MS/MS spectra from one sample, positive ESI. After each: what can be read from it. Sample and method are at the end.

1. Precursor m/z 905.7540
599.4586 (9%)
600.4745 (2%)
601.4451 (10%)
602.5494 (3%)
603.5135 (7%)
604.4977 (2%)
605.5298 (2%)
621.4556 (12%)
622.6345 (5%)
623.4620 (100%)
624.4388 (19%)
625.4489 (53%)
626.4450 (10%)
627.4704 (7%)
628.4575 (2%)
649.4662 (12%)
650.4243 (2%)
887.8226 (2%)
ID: Composition C57H102NaO6+; not identified further. This ion alone may not settle the call. It comes off at 27.8 min.

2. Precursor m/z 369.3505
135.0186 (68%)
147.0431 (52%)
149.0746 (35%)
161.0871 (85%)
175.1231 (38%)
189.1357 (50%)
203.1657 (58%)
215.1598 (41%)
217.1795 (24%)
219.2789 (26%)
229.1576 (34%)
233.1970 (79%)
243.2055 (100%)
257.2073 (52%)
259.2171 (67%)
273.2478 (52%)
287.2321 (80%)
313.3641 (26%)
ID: Composition C27H45+; not identified further. This scan alone may not settle the call. Much of the strong signal is not assigned to this ion. It comes off at 27.8 min.

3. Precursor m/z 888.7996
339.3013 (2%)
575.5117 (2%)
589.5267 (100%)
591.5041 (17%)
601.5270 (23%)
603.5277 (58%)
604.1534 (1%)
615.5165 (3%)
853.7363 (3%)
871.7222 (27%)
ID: Tentative composition C56H106NO6+. Estimated probability 0.70. It comes off at 27.8 min.

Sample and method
Species: Homo sapiens
Acquired on: LTQ Velos ETD
Material: blood plasma
Method: LC-MS/MS lipidomics, positive mode
Clinical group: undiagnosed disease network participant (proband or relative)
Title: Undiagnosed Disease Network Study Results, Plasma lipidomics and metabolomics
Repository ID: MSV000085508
